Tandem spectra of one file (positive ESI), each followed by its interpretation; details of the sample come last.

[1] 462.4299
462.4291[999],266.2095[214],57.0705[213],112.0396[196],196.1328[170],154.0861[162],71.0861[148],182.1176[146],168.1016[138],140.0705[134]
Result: Ion formula probably C30H56NO2+. Confidence 0.51. RT = 7.8 min.
Peaks: 462.4291: precursor; 196.1328: C11H18NO2+; 182.1176: C10H16NO2+; 168.1016: C9H14NO2+; 154.0861: C8H12NO2+; 140.0705: C7H10NO2+; 112.0396: C5H6NO2+; 71.0861: C5H11+; 57.0705: C4H9+

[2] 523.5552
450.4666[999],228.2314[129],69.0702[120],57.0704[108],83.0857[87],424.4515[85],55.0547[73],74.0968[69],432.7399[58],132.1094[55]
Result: Ion formula probably C34H71N2O+. Confidence 0.56. RT = 7.7 min.
Peaks: 450.4666: C30H60NO+ (C4H11N lost); 424.4515: C28H58NO+ (C6H13N lost); 228.2314: C14H30NO+; 83.0857: C6H11+; 74.0968: C4H12N+; 69.0702: C5H9+; 57.0704: C4H9+; 55.0547: C4H7+

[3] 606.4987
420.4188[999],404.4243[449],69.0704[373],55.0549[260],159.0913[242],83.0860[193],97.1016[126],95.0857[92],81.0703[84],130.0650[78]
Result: Low-mass fragments fit 159.0913 C10H11N2+, 130.0650 C9H8N+, 97.1016 C7H13+, 95.0857 C7H11+, 83.0860 C6H11+, 81.0703 C6H9+, 69.0704 C5H9+. RT = 7.1 min

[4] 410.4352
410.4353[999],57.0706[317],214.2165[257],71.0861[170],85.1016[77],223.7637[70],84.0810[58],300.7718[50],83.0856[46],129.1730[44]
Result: Likely formula C27H55NO ([M+H]+, ion C27H56NO+). Confidence 0.87. RT = 7.3 min.
Peaks: 410.4353: precursor; 214.2165: C13H28NO+; 85.1016: C6H13+; 84.0810: C5H10N+; 83.0856: C6H11+; 71.0861: C5H11+; 57.0706: C4H9+

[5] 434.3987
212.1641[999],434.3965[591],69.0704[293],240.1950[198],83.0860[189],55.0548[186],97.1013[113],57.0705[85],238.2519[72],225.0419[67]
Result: Formula candidates: C28H52NO2+ (45% of fragment height). If right, neutral C28H51NO2, [M+H]+. If C28H52NO2+: assigned ions: 240.1950 C14H26NO2+, 212.1641 C12H22NO2+, 97.1013 C7H13+, 83.0860 C6H11+, 69.0704 C5H9+, 57.0705 C4H9+, 55.0548 C4H7+. RT = 7.2 min

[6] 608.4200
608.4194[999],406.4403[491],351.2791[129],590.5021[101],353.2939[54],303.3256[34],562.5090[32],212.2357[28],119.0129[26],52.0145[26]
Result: Likely formula C36H60NO3P ([M+Na]+, ion C36H60NNaO3P+). Likely class: Benzene and substituted derivatives. Another ion of the same compound would help confirm this. Confidence 0.77. RT = 7.4 min.
Peaks: 608.4194: precursor; 406.4403: C28H56N+

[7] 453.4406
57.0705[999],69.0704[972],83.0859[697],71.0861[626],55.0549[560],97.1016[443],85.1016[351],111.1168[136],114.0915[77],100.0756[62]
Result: Low-mass fragments fit 114.0915 C6H12NO+, 111.1168 C8H15+, 100.0756 C5H10NO+, 97.1016 C7H13+, 85.1016 C6H13+, 83.0859 C6H11+, 71.0861 C5H11+, 69.0704 C5H9+. RT = 7.7 min

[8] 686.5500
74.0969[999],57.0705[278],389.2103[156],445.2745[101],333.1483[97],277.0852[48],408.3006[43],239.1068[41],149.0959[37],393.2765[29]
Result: Formula candidates: C46H72NO3+ (65% of fragment height). If C46H72NO3+: fragment formulas: 445.2745 C30H37O3+, 389.2103 C26H29O3+, 333.1483 C22H21O3+, 277.0852 C18H13O3+, 239.1068 C16H15O2+, 57.0705 C4H9+. RT = 8.0 min

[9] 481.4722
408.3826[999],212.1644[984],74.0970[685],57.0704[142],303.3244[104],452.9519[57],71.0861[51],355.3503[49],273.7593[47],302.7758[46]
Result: Formula candidates: C30H61N2O2+ (69% of fragment height). If right, neutral C30H60N2O2, [M+H]+. If C30H61N2O2+: fragments: 408.3826 C26H50NO2+, 212.1644 C12H22NO2+, 74.0970 C4H12N+, 71.0861 C5H11+, 57.0704 C4H9+. RT = 7.2 min

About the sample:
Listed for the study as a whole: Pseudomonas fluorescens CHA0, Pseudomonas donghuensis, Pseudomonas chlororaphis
MS platform: Q Exactive HF
Study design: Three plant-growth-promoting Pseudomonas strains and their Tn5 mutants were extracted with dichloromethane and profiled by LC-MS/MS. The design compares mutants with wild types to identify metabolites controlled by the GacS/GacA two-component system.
Preparation in this study: Dichloromethane extraction of bacterial cultures; Q Exactive HF LC-MS/MS.
Run details: extract: dichloromethane
Study: Soil Pseudomonas - GAC signal identification
